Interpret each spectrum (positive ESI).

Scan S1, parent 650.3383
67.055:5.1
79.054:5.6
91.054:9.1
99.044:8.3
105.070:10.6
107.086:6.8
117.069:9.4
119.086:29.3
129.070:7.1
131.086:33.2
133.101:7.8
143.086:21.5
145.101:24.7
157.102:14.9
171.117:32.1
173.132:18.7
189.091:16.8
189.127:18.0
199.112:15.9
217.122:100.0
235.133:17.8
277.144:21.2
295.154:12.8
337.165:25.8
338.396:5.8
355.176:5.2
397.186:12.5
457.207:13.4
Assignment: Formula candidates: C30H52NO14+ (100% of fragment height). The first would be C30H48O14 as [M+NH4]+. If C30H52NO14+: main product ions: 457.207 C22H33O10+, 397.186 C20H29O8+, 355.176 C18H27O7+, 337.165 C18H25O6+, 295.154 C16H23O5+, 277.144 C16H21O4+, 235.133 C14H19O3+, 217.122 C14H17O2+, 199.112 C14H15O+, 189.127 C13H17O+, 189.091 C12H13O2+, 173.132 C13H17+, 171.117 C13H15+, 157.102 C12H13+, 145.101 C11H13+, 143.086 C11H11+, 133.101 C10H13+, 131.086 C10H11+, 129.070 C10H9+, 119.086 C9H11+, 117.069 C9H9+, 107.086 C8H11+, 105.070 C8H9+, 99.044 C5H7O2+, 91.054 C7H7+, 79.054 C6H7+, 67.055 C5H7+. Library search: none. Retention 5.0 min.

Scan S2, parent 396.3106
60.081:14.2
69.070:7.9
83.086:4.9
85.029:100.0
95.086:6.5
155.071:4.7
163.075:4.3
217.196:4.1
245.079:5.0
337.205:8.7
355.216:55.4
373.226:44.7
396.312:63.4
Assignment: Tentatively the lipid MG 18:2 (C21H38O4, [M+CH3CN+H]+). Another ion of the same compound would help confirm this. (p = 0.54). Retention 5.0 min.
Annotated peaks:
60.081 C3H10N+
69.070 C5H9+
83.086 C6H11+
85.029 C4H5O2+
95.086 C7H11+
155.071 C8H11O3+
163.075 C10H11O2+
217.196 C16H25+
396.312 precursor

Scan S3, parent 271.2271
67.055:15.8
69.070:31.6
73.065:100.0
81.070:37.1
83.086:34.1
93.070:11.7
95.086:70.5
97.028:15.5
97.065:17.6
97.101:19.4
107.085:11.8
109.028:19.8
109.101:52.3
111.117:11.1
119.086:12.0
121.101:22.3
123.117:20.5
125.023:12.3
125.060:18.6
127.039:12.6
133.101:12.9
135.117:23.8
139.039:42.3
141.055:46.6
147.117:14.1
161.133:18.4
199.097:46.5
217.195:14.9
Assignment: C16H31O3+; most likely C16H30O3 as [M+H]+. No structure assigned. A better scan would help confirm this. (p = 0.88). Retention 5.2 min.
Annotated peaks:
67.055 C5H7+
69.070 C5H9+
73.065 C4H9O+
81.070 C6H9+
83.086 C6H11+
93.070 C7H9+
95.086 C7H11+
97.028 C5H5O2+
97.065 C6H9O+
97.101 C7H13+
107.085 C8H11+
109.101 C8H13+
111.117 C8H15+
119.086 C9H11+
121.101 C9H13+
123.117 C9H15+
125.060 C7H9O2+
133.101 C10H13+
135.117 C10H15+
147.117 C11H15+
217.195 C16H25+ (loss of 3 H2O)

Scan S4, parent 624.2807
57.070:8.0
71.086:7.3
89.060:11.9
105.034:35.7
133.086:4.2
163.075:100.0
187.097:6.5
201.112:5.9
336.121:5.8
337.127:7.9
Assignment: Best ion formula, uncertain: C34H42NO10+. (p = 0.51). Retention 6.2 min.
Annotated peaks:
57.070 C4H9+
71.086 C5H11+
105.034 C7H5O+
163.075 C10H11O2+
187.097 C9H15O4+
201.112 C10H17O4+

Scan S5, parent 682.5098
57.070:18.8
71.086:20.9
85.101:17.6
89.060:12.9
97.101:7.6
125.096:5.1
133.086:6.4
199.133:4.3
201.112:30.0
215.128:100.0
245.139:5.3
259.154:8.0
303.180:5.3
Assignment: C35H72NO11+; most likely C35H68O11 as [M+NH4]+. No structure assigned. (p = 0.82). Retention 6.2 min.
Annotated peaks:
57.070 C4H9+
71.086 C5H11+
85.101 C6H13+
89.060 C4H9O2+
97.101 C7H13+
125.096 C8H13O+
133.086 C6H13O3+
199.133 C11H19O3+
201.112 C10H17O4+
215.128 C11H19O4+
245.139 C12H21O5+
259.154 C13H23O5+
303.180 C15H27O6+

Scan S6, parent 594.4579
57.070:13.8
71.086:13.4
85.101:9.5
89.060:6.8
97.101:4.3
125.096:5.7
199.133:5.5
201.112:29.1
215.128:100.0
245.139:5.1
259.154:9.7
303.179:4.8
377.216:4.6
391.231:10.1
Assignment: C31H64NO9+; most likely C31H60O9 as [M+NH4]+. No structure assigned. (p = 0.85). Retention 6.3 min.
Annotated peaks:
57.070 C4H9+
71.086 C5H11+
85.101 C6H13+
97.101 C7H13+
125.096 C8H13O+
199.133 C11H19O3+
201.112 C10H17O4+
215.128 C11H19O4+
245.139 C12H21O5+
259.154 C13H23O5+

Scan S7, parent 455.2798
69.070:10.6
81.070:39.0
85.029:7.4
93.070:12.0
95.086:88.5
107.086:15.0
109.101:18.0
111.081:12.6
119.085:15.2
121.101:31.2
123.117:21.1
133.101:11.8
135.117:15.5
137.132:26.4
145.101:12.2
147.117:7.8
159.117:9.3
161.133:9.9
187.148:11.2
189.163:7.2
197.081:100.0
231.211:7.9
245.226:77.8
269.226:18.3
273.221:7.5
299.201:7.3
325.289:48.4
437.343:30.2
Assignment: Formula candidates: C28H39O5+ (95% of fragment height). If C28H39O5+: assigned ions: 325.289 C24H37+, 299.201 C20H27O2+, 273.221 C19H29O+, 269.226 C20H29+, 245.226 C18H29+, 231.211 C17H27+, 197.081 C10H13O4+, 189.163 C14H21+, 187.148 C14H19+, 161.133 C12H17+, 159.117 C12H15+, 147.117 C11H15+, 145.101 C11H13+, 137.132 C10H17+, 135.117 C10H15+, 133.101 C10H13+, 123.117 C9H15+, 121.101 C9H13+, 119.085 C9H11+, 111.081 C7H11O+, 109.101 C8H13+, 107.086 C8H11+, 95.086 C7H11+, 93.070 C7H9+, 85.029 C4H5O2+, 81.070 C6H9+, 69.070 C5H9+. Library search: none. Retention 6.3 min.

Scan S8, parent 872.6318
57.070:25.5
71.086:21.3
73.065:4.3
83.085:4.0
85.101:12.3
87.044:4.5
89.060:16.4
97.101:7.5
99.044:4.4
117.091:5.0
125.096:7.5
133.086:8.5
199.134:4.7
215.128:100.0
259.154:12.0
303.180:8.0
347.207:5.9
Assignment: Small ions: 133.086 C6H13O3+, 125.096 C8H13O+, 117.091 C6H13O2+, 97.101 C7H13+, 89.060 C4H9O2+, 85.101 C6H13+, 71.086 C5H11+, 57.070 C4H9+. No formula scored well. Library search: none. Retention 6.3 min.

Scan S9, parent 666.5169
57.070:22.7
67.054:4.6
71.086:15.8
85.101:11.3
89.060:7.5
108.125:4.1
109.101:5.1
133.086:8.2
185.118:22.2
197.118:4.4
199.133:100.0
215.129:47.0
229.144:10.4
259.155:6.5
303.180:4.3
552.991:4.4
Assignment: Small ions: 133.086 C6H13O3+, 109.101 C8H13+, 89.060 C4H9O2+, 85.101 C6H13+, 71.086 C5H11+, 57.070 C4H9+. Formula candidates: C35H72NO10+ (85% of fragment height); C34H73N3O7P+ (85% of fragment height). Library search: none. Retention 6.6 min.

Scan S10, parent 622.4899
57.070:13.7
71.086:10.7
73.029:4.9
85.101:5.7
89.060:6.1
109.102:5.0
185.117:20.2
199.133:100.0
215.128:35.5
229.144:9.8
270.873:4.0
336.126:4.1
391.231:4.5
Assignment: Small ions: 109.102 C8H13+, 89.060 C4H9O2+, 85.101 C6H13+, 71.086 C5H11+, 57.070 C4H9+. Formula candidates: C33H68NO9+ (74% of fragment height). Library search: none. Retention 6.6 min.

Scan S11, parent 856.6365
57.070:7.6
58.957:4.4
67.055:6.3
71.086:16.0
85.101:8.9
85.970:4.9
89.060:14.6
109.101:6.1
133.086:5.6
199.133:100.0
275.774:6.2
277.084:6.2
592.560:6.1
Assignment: Small ions: 133.086 C6H13O3+, 109.101 C8H13+, 89.060 C4H9O2+, 85.101 C6H13+, 71.086 C5H11+, 67.055 C5H7+, 57.070 C4H9+. No formula scored well. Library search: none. Retention 6.7 min.

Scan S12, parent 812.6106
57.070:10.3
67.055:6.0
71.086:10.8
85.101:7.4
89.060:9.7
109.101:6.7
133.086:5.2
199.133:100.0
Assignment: Small ions: 133.086 C6H13O3+, 109.101 C8H13+, 89.060 C4H9O2+, 85.101 C6H13+, 71.086 C5H11+, 67.055 C5H7+, 57.070 C4H9+. No formula scored well. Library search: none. Retention 6.7 min.

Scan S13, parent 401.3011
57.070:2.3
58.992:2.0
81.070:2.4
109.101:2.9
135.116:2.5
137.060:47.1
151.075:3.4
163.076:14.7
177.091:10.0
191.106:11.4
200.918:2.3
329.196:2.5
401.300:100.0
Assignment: Small ions: 137.060 C8H9O2+, 109.101 C8H13+, 81.070 C6H9+. No formula scored well. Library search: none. Retention 6.7 min.

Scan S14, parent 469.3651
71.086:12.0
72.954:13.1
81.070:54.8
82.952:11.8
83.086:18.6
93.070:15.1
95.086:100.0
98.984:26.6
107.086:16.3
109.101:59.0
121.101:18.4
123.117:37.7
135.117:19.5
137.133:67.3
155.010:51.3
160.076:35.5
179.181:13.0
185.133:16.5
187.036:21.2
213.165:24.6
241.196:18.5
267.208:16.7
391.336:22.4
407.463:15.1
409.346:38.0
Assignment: Small ions: 137.133 C10H17+, 135.117 C10H15+, 123.117 C9H15+, 121.101 C9H13+, 109.101 C8H13+, 107.086 C8H11+, 95.086 C7H11+, 93.070 C7H9+, 83.086 C6H11+, 81.070 C6H9+, 71.086 C5H11+. Formula candidates: C29H50NaO3+ (83% of fragment height). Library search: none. Retention 6.8 min.

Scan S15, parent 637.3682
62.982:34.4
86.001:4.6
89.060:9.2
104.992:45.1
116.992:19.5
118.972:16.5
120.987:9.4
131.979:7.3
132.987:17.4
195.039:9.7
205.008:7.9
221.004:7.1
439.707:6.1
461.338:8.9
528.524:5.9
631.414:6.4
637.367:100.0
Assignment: Precursor loses C6H8O6 to 461.338. Small ions: 89.060 C4H9O2+. No formula scored well. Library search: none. Retention 7.1 min.

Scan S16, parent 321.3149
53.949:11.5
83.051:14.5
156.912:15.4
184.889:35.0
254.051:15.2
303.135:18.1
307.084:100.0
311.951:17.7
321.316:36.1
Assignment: Ion formula C22H41O+; adduct and structure open. A better scan would help confirm this. Some main peaks are unassigned, so the spectrum may be mixed. Retention 7.4 min.

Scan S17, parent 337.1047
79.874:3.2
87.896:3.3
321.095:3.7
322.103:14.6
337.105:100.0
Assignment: Best ion formula, uncertain: C18H18NaO5+. A better scan would help confirm this. Retention 7.8 min.

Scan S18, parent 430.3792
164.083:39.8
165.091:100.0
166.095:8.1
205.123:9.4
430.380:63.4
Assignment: Small ions: 165.091 C10H13O2+. No formula scored well. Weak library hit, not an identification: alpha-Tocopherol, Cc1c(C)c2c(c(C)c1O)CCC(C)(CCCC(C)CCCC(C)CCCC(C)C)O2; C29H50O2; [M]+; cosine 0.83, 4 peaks. Retention 8.0 min.

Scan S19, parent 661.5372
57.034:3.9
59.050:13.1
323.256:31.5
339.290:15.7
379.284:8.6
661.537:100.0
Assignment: Best ion formula, uncertain: C39H74NaO6+. (p = 0.52). Retention 8.1 min.
Annotated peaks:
57.034 C3H5O+
59.050 C3H7O+
323.256 C18H36NaO3+
339.290 C21H39O3+
379.284 C23H39O4+
661.537 precursor

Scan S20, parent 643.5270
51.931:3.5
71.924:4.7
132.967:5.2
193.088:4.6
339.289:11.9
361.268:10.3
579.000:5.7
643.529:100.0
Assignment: Best ion formula, uncertain: C39H72NaO5+. Retention 9.2 min.

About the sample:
Organism or sample type: Homo sapiens
Mass spectrometer: Q Exactive
This injection: extract: ethanol-water (9:1); method: C18 reverse phase, positive ESI, Q Exactive; material: feces swab; treatment: bacteriophage therapy with antibiotics; time: day 20; clinical group: Staphylococcus aureus device infection
Dataset: Bacteriophage
Accession: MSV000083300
